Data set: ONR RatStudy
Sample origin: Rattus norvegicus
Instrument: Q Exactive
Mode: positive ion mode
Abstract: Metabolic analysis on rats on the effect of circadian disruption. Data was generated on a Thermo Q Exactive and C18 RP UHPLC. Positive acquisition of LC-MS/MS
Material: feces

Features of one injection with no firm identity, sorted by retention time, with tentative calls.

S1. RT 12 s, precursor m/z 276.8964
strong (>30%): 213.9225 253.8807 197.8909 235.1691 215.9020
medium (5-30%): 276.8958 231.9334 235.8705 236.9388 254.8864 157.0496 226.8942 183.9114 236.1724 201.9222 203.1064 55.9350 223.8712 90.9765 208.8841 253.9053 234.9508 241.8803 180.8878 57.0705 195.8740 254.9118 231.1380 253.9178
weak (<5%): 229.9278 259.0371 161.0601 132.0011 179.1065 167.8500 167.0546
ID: Reads as inorganic or metal-containing ion.

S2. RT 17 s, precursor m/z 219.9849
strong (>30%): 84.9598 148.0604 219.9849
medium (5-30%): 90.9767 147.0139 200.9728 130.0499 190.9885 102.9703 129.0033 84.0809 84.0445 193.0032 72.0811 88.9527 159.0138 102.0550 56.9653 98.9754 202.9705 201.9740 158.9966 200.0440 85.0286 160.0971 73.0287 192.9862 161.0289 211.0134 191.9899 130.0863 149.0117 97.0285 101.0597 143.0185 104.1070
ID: Unassigned.

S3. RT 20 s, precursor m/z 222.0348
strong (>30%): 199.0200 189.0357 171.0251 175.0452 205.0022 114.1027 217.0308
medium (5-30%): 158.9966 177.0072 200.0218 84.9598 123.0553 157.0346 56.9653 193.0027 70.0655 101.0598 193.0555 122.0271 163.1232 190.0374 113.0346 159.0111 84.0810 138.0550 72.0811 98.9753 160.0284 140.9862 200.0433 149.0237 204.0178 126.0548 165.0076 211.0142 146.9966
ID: Unassigned.

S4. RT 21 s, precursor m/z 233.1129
strong (>30%): 128.0706 [C6H10NO2+]
medium (5-30%): 173.0922 [C7H13N2O3+] 170.0812 [C8H12NO3+] 233.1139 [C9H17N2O5+ (precursor)] 205.0017 86.0965 [C5H12N+] 158.9967 72.0811 [C4H10N+] 191.1027 [C7H15N2O4+] 129.0742 151.9767 84.0809 [C5H10N+]
weak (<5%): 133.9660 160.0282 216.1236 82.0653 [C5H8N+] 84.9599 223.0126 177.0073 204.0180 144.0655 172.0608 100.0757 56.9652 187.0045 70.0655 116.0706 179.9718 193.0022 177.9922 84.0446 130.0500 188.0230 101.0598 214.9985 113.9636
ID: Likely formula C9H16N2O5 ([M+H]+, ion C9H17N2O5+). Class: Carboxylic acids and derivatives.
Ranked candidates for C9H16N2O5 [M+H]+: N-acetyl-LL-2,6-diaminopimelic acid, CC(=O)NC(CCCC(N)C(=O)O)C(=O)O: 15%; none of these: 85%

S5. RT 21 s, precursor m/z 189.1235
strong (>30%): 130.0499 [C5H8NO3+]
medium (5-30%): 84.0445 [C4H6NO+] 126.0913 [C7H12NO+] 102.0550 [C4H8NO2+] 148.0604 72.0811 [C4H10N+] 84.0809 [C5H10N+] 165.0072 101.0598 [C5H9O2+] 100.0757 [C5H10NO+] 129.1022 [C6H13N2O+] 130.0862 [C6H12NO2+]
weak (<5%): 56.9653 172.0606 144.1019 [C7H14NO2+] 154.0350 100.9910 189.1235 [C8H17N2O3+ (precursor)] 144.0655 128.0706 142.0863 146.9964 112.0756 172.0968 183.0176 172.0455 55.0548 171.1493 70.0654 126.0549 119.0016 90.0551
ID: Likely formula C8H16N2O3 ([M+H]+, ion C8H17N2O3+).

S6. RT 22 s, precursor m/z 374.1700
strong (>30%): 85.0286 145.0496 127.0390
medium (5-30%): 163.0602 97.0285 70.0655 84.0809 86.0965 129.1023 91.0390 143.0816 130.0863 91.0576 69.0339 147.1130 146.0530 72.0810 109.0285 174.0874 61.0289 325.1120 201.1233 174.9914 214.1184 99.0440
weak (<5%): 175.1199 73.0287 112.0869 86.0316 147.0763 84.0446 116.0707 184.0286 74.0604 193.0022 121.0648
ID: Ranked ion formulas (unconfirmed): C19H24N3O5+, score 0.38. Small ions: 91.0390 C3H7O3+, 86.0965 C5H12N+, 85.0286 C4H5O2+, 84.0809 C5H10N+, 72.0810 C4H10N+, 70.0655 C4H8N+, 61.0289 C2H5O2+. Possible markers: 84.0809 (lysine or pipecolate immonium), 70.0655 (proline immonium).

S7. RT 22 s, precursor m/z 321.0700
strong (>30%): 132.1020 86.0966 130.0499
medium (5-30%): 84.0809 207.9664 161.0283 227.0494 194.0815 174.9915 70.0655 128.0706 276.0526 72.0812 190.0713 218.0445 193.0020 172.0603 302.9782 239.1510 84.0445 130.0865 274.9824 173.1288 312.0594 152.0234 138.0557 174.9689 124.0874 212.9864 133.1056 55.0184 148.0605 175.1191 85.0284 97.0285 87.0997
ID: Small ions: 138.0557 C7H8NO2+, 130.0499 C5H8NO3+, 86.0966 C5H12N+, 85.0284 C4H5O2+, 84.0809 C5H10N+, 84.0445 C4H6NO+, 72.0812 C4H10N+, 70.0655 C4H8N+, 55.0184 C3H3O+. Possible markers: 86.0966 (leucine or isoleucine immonium), 84.0809 (lysine or pipecolate immonium).

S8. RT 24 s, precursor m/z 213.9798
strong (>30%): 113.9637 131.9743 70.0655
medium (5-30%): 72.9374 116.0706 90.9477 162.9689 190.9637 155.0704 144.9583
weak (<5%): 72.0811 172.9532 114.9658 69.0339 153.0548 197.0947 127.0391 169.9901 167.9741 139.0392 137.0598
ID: Reads as inorganic or metal-containing ion.
